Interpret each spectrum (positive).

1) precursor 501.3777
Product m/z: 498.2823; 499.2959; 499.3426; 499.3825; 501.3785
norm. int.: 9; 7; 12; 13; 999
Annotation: Tentative composition C28H53O7+. Another ion of the same compound would help confirm this. RT 485 s.

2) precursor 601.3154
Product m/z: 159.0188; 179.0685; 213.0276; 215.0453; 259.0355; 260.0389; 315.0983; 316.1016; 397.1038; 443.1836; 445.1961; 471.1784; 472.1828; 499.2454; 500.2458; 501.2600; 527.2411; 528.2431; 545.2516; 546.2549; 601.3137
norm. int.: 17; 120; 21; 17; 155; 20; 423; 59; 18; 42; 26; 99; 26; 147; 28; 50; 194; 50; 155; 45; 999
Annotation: C28H51NaO10P+; most likely C28H51O10P as [M+Na]+. No structure assigned. This scan alone may not settle the call. (p = 0.77). RT 493 s.
Peaks:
  m/z 213.0276 C7H11NaO4P+
  m/z 471.1784 C20H33NaO9P+
  m/z 527.2411 C24H41NaO9P+
  m/z 545.2516 C24H43NaO10P+
  m/z 601.3137 C28H51NaO10P+ precursor

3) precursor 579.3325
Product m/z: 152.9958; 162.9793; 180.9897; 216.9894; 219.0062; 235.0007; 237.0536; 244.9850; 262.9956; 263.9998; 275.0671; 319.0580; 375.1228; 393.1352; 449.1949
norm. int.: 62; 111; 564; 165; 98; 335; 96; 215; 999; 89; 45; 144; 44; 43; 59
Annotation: C28H52O10P+; most likely C28H51O10P as [M+H]+. No structure assigned. This scan alone may not settle the call. (p = 0.79). RT 494 s.
Ranked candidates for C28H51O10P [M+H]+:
  0.13 CCCCOC(=O)CC(C(=O)OCCCC)P(=O)(OCCCC)C(CC(=O)OCCCC)C(=O)OCCCC (in silico)
  0.87 not listed
Peaks:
  m/z 152.9958 C3H6O5P+
  m/z 162.9793 C4H4O5P+
  m/z 180.9897 C4H6O6P+
  m/z 216.9894 C7H6O6P+
  m/z 244.9850 C8H6O7P+
  m/z 449.1949 C20H34O9P+

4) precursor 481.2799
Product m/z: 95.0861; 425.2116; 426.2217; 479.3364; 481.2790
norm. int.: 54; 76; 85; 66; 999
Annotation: Tentative composition C32H37N2O2+. This scan alone may not settle the call. RT 496 s.

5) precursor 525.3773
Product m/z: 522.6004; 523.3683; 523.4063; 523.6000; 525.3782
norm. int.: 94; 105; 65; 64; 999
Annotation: The ion is C28H54NaO7+. This scan alone may not settle the call. RT 498 s.

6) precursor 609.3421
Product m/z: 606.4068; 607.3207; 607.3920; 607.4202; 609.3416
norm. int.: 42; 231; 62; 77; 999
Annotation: Reads as siloxane background ion. This scan alone may not settle the call. (p = 0.93). RT 514 s.

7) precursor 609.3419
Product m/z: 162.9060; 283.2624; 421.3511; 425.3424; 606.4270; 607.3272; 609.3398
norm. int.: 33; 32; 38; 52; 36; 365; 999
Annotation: Reads as siloxane background ion. This scan alone may not settle the call. (p = 0.93). RT 532 s.

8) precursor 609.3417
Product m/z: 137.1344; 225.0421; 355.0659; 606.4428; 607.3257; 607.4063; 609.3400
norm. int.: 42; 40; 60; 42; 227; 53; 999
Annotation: Reads as siloxane background ion. This scan alone may not settle the call. (p = 0.93). RT 551 s.

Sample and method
Organism or sample type: Homo sapiens
Instrument: maXis
Run details: treatment: after probiotic supplement; material: rectal swab; method: C18 RP-UHPLC, positive, Bruker maXis Impact; clinical group: pregnant
Dataset: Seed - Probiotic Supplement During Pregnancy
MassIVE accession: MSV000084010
